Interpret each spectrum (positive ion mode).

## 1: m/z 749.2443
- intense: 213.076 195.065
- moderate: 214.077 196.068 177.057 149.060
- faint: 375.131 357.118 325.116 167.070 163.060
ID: Tentative composition C32H45O20+. This scan alone may not settle the call. (p = 0.85). Eluted at 1.2 min.
Possible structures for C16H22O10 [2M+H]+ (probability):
  Swertiamarin, C=CC1C(OC2OC(CO)C(O)C(O)C2O)OC=C2C(=O)OCCC21O (27%)
  CC1CC(=O)C2(O)C(C=O)=COC(OC3OC(CO)C(O)C(O)C3O)C12 (in silico) (6%)
  none of these (67%)
Peak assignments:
  m/z 375.131 C16H23O10+
  m/z 325.116 C12H21O10+
  m/z 213.076 C10H13O5+
  m/z 195.065 C10H11O4+
  m/z 167.070 C9H11O3+
  m/z 149.060 C9H9O2+

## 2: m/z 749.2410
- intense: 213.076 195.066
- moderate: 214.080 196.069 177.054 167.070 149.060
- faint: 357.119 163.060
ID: Tentative composition C32H45O20+. This scan alone may not settle the call. (p = 0.56). Eluted at 1.2 min.
Possible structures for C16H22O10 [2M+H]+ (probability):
  Swertiamarin, C=CC1C(OC2OC(CO)C(O)C(O)C2O)OC=C2C(=O)OCCC21O (20%)
  CC1CC(=O)C2(O)C(C=O)=COC(OC3OC(CO)C(O)C(O)C3O)C12 (in silico) (4%)
  none of these (76%)
Peak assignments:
  m/z 357.119 C16H21O9+
  m/z 213.076 C10H13O5+
  m/z 195.066 C10H11O4+
  m/z 177.054 C10H9O3+
  m/z 167.070 C9H11O3+
  m/z 149.060 C9H9O2+

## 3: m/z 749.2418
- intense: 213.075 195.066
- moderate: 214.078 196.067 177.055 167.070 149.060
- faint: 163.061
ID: Tentative composition C32H45O20+. This scan alone may not settle the call. (p = 0.59). Eluted at 1.2 min.
Possible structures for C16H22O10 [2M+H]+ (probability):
  Swertiamarin, C=CC1C(OC2OC(CO)C(O)C(O)C2O)OC=C2C(=O)OCCC21O (20%)
  CC1CC(=O)C2(O)C(C=O)=COC(OC3OC(CO)C(O)C(O)C3O)C12 (in silico) (4%)
  none of these (76%)
Peak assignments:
  m/z 213.075 C10H13O5+
  m/z 195.066 C10H11O4+
  m/z 177.055 C10H9O3+
  m/z 167.070 C9H11O3+
  m/z 149.060 C9H9O2+

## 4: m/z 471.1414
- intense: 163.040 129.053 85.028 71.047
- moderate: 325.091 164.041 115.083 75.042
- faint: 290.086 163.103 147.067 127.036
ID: Likely metal adduct ion. (p = 0.58). Eluted at 4.9 min.

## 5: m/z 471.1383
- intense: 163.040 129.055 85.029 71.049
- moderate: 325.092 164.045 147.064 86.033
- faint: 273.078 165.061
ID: Likely metal adduct ion. (p = 0.58). Eluted at 5.6 min.

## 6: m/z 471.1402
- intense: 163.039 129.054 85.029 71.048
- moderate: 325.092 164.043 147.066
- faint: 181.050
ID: Likely metal adduct ion. (p = 0.58). Eluted at 5.8 min.

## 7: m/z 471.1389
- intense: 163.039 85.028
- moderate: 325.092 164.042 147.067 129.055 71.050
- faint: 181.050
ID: Likely metal adduct ion. (p = 0.58). Eluted at 5.9 min.

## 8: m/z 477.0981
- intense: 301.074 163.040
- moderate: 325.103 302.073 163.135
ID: Tentative composition C22H21O12+. This scan alone may not settle the call. Eluted at 6.9 min.

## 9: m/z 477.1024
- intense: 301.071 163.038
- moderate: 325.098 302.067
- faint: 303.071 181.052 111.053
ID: Likely formula C22H20O12 ([M+H]+, ion C22H21O12+). Likely class: Flavonoids. This scan alone may not settle the call. (p = 0.80). Eluted at 7.0 min.
Peak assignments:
  m/z 301.071 C16H13O6+
  m/z 163.038 C9H7O3+

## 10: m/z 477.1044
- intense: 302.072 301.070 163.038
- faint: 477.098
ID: Likely formula C22H20O12 ([M+H]+, ion C22H21O12+). Likely class: Flavonoids. This scan alone may not settle the call. (p = 0.77). Eluted at 7.0 min.
Peak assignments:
  m/z 477.098 C22H21O12+ precursor
  m/z 301.070 C16H13O6+
  m/z 163.038 C9H7O3+

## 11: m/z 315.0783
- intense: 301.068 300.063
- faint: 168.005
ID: Likely metal adduct ion. (p = 0.62). Eluted at 12.0 min.

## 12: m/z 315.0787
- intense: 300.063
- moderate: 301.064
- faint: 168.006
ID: Likely metal adduct ion. (p = 0.62). Eluted at 12.0 min.

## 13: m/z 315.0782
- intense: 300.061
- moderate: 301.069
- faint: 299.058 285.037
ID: Likely metal adduct ion. (p = 0.62). Eluted at 12.5 min.

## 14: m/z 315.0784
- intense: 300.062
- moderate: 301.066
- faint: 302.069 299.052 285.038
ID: Likely metal adduct ion. (p = 0.62). Eluted at 12.5 min.

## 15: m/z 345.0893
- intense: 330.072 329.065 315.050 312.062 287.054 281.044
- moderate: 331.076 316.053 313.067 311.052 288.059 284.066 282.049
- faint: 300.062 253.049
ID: Likely metal adduct ion. (p = 0.63). Eluted at 12.8 min.

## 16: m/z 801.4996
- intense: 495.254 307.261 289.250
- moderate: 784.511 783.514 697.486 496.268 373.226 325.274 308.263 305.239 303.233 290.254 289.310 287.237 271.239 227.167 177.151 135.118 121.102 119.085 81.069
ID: Tentative composition C42H73O14+. (p = 0.66). Eluted at 19.6 min.
Peak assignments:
  m/z 697.486 C39H69O10+
  m/z 495.254 C26H39O9+
  m/z 373.226 C19H33O7+
  m/z 325.274 C20H37O3+
  m/z 307.261 C20H35O2+
  m/z 303.233 C20H31O2+
  m/z 289.250 C20H33O+
  m/z 287.237 C20H31O+
  m/z 271.239 C20H31+
  m/z 135.118 C10H15+
  m/z 119.085 C9H11+
  m/z 81.069 C6H9+

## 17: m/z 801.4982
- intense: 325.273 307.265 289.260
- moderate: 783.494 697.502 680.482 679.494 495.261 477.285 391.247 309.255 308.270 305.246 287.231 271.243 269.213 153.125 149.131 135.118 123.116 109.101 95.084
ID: Tentative composition C42H73O14+. (p = 0.66). Eluted at 20.0 min.
Peak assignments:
  m/z 783.494 C42H71O13+ (loss of H2O)
  m/z 495.261 C26H39O9+
  m/z 477.285 C27H41O7+
  m/z 391.247 C23H35O5+
  m/z 325.273 C20H37O3+
  m/z 309.255 C23H33+
  m/z 307.265 C20H35O2+
  m/z 305.246 C20H33O2+
  m/z 271.243 C20H31+
  m/z 269.213 C16H29O3+
  m/z 149.131 C11H17+
  m/z 135.118 C10H15+
  m/z 123.116 C9H15+
  m/z 109.101 C8H13+
  m/z 95.084 C7H11+

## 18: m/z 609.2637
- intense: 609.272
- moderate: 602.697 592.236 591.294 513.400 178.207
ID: Tentative composition C32H42NaO10+. This scan alone may not settle the call. Eluted at 20.7 min.

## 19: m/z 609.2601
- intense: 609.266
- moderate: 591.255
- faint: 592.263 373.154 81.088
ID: Tentative composition C32H42NaO10+. This scan alone may not settle the call. (p = 0.67). Eluted at 20.7 min.
Peak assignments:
  m/z 609.266 C32H42NaO10+ precursor
  m/z 591.255 C32H40NaO9+ (loss of H2O)

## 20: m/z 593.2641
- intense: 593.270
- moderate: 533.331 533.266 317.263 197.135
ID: Tentative composition C32H42NaO9+. This scan alone may not settle the call. Eluted at 21.6 min.

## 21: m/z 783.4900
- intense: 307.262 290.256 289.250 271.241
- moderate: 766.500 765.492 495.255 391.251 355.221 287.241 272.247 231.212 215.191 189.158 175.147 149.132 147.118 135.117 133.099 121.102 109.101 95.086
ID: Tentative composition C42H71O13+. (p = 0.54). Eluted at 22.8 min.
Peak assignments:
  m/z 495.255 C26H39O9+
  m/z 391.251 C23H35O5+
  m/z 307.262 C20H35O2+
  m/z 289.250 C20H33O+
  m/z 271.241 C20H31+
  m/z 231.212 C17H27+
  m/z 175.147 C13H19+
  m/z 149.132 C11H17+
  m/z 147.118 C11H15+
  m/z 135.117 C10H15+
  m/z 109.101 C8H13+
  m/z 95.086 C7H11+

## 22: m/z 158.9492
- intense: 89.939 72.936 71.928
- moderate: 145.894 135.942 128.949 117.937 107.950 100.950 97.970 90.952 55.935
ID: Likely inorganic or metal-containing ion. (p = 0.80). Eluted at 27.8 min.

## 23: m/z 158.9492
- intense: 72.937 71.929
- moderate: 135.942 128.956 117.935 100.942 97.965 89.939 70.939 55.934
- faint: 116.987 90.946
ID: Likely inorganic or metal-containing ion. (p = 0.80). Eluted at 27.8 min.

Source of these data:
Source: Eremophila ramiflora
MS platform: micrOTOF-Q II
Setting: eremean
Material: leaf extract
Phylogenetic clade: h11
Title: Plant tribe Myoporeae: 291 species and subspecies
Keywords: Eremophila, Scrophulariaceae, Myoporeae, diterpenoid, serrulatane, viscidane
